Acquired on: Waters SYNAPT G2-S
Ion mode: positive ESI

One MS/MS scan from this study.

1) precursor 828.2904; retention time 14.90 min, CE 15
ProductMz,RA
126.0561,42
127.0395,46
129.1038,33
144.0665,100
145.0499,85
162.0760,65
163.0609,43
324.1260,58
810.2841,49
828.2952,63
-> Neutral losses: H2O to 810.2841. By mass alone: 145.0499 C6H9O4+, 144.0665 C6H10NO3+, 127.0395 C6H7O3+. The spectrum may be mixed.
